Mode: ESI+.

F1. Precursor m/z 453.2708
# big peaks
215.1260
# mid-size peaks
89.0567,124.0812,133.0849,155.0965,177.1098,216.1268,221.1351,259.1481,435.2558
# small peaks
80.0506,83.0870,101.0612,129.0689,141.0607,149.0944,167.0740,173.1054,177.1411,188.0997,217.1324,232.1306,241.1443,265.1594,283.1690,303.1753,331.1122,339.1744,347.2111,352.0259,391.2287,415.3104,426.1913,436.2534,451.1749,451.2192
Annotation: Likely formula C21H40O10 ([M+H]+, ion C21H41O10+). Observed at 222 s.
Peaks:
  129.0689 C10H9+
  149.0944 C10H13O+
  177.1098 C8H17O4+
  215.1260 C11H19O4+
  221.1351 C10H21O5+
  303.1753 C15H27O6+
  391.2287 C19H35O8+
  435.2558 C21H39O9+
Possible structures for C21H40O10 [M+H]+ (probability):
  0.20 O=C(O)CCCCCCCC(=O)OCCOCCOCCOCCOCCOCCO (in silico)
  0.80 none of these

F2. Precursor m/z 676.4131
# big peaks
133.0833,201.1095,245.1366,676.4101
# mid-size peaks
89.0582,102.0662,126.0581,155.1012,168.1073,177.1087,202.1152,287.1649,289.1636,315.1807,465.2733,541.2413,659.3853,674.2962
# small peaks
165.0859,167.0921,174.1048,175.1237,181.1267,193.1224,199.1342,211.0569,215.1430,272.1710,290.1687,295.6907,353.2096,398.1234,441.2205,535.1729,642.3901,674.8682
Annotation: Mass differences fit NH3 to 659.3853. Small ions: 89.0582 C4H9O2+. Possible markers: 89.0582 (polyethylene glycol unit). Observed at 223 s.

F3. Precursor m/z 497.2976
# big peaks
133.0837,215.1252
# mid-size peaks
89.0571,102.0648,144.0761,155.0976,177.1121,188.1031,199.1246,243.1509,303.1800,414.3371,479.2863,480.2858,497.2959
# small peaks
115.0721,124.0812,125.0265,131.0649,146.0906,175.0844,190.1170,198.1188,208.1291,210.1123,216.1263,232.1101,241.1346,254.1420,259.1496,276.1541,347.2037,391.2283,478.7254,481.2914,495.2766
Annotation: Likely formula C23H44O11 ([M+H]+, ion C23H45O11+). A better scan would help confirm this. Observed at 225 s.
Peaks:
  177.1121 C8H17O4+
  215.1252 C11H19O4+
  303.1800 C15H27O6+
  347.2037 C17H31O7+
  479.2863 C23H43O10+
  497.2959 C23H45O11+ precursor
Possible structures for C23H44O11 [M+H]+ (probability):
  0.12 O=C(O)CCCCCCCC(=O)OCCOCCOCCOCCOCCOCCOCCO (in silico)
  0.88 none of these

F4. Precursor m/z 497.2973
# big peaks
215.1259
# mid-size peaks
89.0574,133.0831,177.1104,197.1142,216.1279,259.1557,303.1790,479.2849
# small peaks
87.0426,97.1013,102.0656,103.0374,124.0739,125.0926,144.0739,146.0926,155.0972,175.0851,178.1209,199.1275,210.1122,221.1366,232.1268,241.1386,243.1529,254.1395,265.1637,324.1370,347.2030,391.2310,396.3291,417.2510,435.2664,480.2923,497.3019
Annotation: Likely formula C23H44O11 ([M+H]+, ion C23H45O11+). A better scan would help confirm this. Observed at 226 s.
Peaks:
  89.0574 C4H9O2+
  103.0374 C4H7O3+
  177.1104 C8H17O4+
  197.1142 C11H17O3+
  215.1259 C11H19O4+
  259.1557 C13H23O5+
  303.1790 C15H27O6+
  347.2030 C17H31O7+
  391.2310 C19H35O8+
  479.2849 C23H43O10+
Possible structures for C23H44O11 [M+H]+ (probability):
  0.14 O=C(O)CCCCCCCC(=O)OCCOCCOCCOCCOCCOCCOCCO (in silico)
  0.86 none of these

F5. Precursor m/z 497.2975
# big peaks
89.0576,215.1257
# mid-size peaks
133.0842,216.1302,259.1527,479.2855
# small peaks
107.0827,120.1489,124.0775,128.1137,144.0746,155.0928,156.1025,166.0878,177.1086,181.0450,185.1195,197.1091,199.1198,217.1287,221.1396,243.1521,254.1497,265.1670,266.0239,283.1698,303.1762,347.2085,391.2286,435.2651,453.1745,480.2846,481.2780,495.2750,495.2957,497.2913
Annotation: Likely formula C23H44O11 ([M+H]+, ion C23H45O11+). A better scan would help confirm this. Observed at 227 s.
Peaks:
  89.0576 C4H9O2+
  215.1257 C11H19O4+
  259.1527 C13H23O5+
  303.1762 C15H27O6+
  347.2085 C17H31O7+
  391.2286 C19H35O8+
  479.2855 C23H43O10+
  497.2913 C23H45O11+ precursor
Possible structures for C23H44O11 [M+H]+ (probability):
  0.14 O=C(O)CCCCCCCC(=O)OCCOCCOCCOCCOCCOCCOCCO (in silico)
  0.86 none of these

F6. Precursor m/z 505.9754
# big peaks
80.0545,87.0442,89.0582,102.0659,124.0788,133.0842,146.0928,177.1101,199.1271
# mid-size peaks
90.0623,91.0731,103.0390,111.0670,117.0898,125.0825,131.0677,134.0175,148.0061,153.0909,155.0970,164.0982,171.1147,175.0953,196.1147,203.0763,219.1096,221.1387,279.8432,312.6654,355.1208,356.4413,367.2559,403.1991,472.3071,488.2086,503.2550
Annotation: Small ions: 91.0731 C4H11O2+, 89.0582 C4H9O2+, 87.0442 C4H7O2+. Possible markers: 89.0582 (polyethylene glycol unit). Observed at 228 s.

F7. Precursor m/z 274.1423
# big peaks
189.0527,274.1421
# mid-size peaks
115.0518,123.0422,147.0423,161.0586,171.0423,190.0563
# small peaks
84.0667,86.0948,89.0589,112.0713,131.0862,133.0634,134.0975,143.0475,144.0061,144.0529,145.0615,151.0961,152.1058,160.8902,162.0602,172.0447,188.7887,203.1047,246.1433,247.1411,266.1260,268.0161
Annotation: [M+H]+ of C16H19NO3; best candidate, uncertain: O=C(C=CC=Cc1ccc(O)c(O)c1)N1CCCCC1. Observed at 228 s.
Peaks:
  86.0948 C5H12N+
  115.0518 C9H7+
  123.0422 C7H7O2+
  133.0634 C9H9O+
  143.0475 C10H7O+
  147.0423 C9H7O2+
  152.1058 C9H14NO+
  161.0586 C10H9O2+
  171.0423 C11H7O2+
  189.0527 C11H9O3+
  274.1421 C16H20NO3+ precursor
Possible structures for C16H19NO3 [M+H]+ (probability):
  0.65 O=C(C=CC=Cc1ccc(O)c(O)c1)N1CCCCC1
  0.03 O=C(C=CC=Cc1cccc(O)c1O)N1CCCCC1 (in silico)
  0.32 none of these

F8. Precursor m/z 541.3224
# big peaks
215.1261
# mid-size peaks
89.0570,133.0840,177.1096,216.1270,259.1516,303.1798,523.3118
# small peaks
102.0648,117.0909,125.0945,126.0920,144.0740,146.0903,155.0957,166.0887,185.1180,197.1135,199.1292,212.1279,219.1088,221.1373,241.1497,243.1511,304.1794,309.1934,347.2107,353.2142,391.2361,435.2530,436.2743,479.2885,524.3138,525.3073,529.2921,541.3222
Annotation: Ion formula probably C25H49O12+. Observed at 229 s.
Peaks:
  125.0945 C8H13O+
  177.1096 C8H17O4+
  215.1261 C11H19O4+
  221.1373 C10H21O5+
  259.1516 C13H23O5+
  303.1798 C15H27O6+
  435.2530 C21H39O9+
  523.3118 C25H47O11+
  541.3222 C25H49O12+ precursor
Possible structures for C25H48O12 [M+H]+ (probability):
  0.17 O=C(O)CCCCCCCC(=O)OCCOCCOCCOCCOCCOCCOCCOCCO (in silico)
  0.83 none of these

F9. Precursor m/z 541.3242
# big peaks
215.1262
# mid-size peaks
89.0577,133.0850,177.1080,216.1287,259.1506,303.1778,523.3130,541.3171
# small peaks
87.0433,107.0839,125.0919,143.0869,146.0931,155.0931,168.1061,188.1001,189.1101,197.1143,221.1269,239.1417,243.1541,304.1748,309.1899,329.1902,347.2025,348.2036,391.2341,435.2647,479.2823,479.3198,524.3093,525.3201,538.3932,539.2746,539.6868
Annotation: Ion formula probably C25H49O12+. Observed at 230 s.
Peaks:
  87.0433 C4H7O2+
  89.0577 C4H9O2+
  197.1143 C11H17O3+
  215.1262 C11H19O4+
  259.1506 C13H23O5+
  303.1778 C15H27O6+
  309.1899 C14H29O7+
  347.2025 C17H31O7+
  479.2823 C23H43O10+
  523.3130 C25H47O11+
  541.3171 C25H49O12+ precursor
Possible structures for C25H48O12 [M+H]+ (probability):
  0.17 O=C(O)CCCCCCCC(=O)OCCOCCOCCOCCOCCOCCOCCOCCO (in silico)
  0.83 none of these

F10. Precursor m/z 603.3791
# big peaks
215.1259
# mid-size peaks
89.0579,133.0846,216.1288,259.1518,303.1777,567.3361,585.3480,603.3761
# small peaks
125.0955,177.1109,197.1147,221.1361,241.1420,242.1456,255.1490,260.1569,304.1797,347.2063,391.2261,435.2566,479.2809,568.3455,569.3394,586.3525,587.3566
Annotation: Small ions: 89.0579 C4H9O2+. Candidate ion formulas, none certain: C37H51N2O5+ (94% of fragment height); C30H55N2O10+ (94% of fragment height). Observed at 231 s.

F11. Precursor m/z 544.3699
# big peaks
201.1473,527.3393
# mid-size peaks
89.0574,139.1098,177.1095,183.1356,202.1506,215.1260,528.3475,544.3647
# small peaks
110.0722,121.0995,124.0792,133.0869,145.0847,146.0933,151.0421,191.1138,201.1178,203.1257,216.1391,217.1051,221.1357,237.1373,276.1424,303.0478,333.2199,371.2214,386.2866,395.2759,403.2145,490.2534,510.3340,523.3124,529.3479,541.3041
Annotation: Mass differences fit NH3 to 527.3393. Small ions: 89.0574 C4H9O2+. Observed at 232 s.

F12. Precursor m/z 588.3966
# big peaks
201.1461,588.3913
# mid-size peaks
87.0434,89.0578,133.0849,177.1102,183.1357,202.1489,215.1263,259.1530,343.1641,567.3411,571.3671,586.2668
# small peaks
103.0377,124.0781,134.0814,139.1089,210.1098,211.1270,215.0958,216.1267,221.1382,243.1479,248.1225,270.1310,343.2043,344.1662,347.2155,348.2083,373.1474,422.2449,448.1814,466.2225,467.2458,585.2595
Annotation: Ion formula probably C27H58NO12+. Observed at 234 s.
Peaks:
  87.0434 C4H7O2+
  89.0578 C4H9O2+
  103.0377 C4H7O3+
  177.1102 C8H17O4+
  183.1357 C11H19O2+
  201.1461 C11H21O3+
  210.1098 C11H16NO3+
  215.1263 C11H19O4+
  221.1382 C10H21O5+
  259.1530 C13H23O5+
  571.3671 C27H55O12+
  588.3913 C27H58NO12+ precursor

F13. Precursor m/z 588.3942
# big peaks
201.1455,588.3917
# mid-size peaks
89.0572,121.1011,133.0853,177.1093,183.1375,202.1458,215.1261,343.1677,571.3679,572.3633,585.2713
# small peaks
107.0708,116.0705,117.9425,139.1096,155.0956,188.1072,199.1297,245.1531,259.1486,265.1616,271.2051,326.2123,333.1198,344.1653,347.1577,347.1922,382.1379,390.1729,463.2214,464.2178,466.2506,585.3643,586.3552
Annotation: Ion formula probably C27H58NO12+. Observed at 235 s.
Peaks:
  107.0708 C4H11O3+
  116.0705 C5H10NO2+
  121.1011 C9H13+
  139.1096 C9H15O+
  177.1093 C8H17O4+
  183.1375 C11H19O2+
  199.1297 C11H19O3+
  201.1455 C11H21O3+
  215.1261 C11H19O4+
  245.1531 C16H21O2+
  259.1486 C20H19+
  265.1616 C12H25O6+
  571.3679 C27H55O12+
  572.3633 C26H54NO12+
  588.3917 C27H58NO12+ precursor

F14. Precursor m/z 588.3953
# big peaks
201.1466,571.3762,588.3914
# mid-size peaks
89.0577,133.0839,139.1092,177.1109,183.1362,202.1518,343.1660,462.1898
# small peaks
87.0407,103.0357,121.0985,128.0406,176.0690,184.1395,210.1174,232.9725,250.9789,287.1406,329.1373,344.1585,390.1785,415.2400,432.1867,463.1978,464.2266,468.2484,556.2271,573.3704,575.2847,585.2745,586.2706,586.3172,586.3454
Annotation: Ion formula probably C27H58NO12+. Observed at 236 s.
Peaks:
  89.0577 C4H9O2+
  139.1092 C9H15O+
  176.0690 C10H10NO2+
  177.1109 C8H17O4+
  183.1362 C11H19O2+
  201.1466 C11H21O3+
  287.1406 C21H19O+
  588.3914 C27H58NO12+ precursor

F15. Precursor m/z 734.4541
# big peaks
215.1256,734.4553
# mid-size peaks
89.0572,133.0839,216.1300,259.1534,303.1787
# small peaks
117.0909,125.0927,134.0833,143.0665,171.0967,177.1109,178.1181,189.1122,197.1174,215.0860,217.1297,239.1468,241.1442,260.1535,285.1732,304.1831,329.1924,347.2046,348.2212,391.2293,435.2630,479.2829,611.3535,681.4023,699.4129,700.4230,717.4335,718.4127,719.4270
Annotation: Likely formula C33H64O16 ([M+NH4]+, ion C33H68NO16+). Observed at 238 s.
Peaks:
  177.1109 C8H17O4+
  197.1174 C11H17O3+
  215.1256 C11H19O4+
  241.1442 C13H21O4+
  259.1534 C13H23O5+
  303.1787 C15H27O6+
  329.1924 C17H29O6+
  347.2046 C17H31O7+
  734.4553 C33H68NO16+ precursor

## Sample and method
Sample origin: Homo sapiens
Instrument: maXis impact HD
Preparation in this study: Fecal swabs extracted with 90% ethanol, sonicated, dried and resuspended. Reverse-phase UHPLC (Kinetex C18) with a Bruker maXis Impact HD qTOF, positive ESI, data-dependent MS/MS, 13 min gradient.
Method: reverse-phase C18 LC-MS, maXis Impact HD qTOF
Extract: 90% ethanol-water
Material: stool (fecal swab)
Title: American Gut Phase 1 - Metabolomics
Accession: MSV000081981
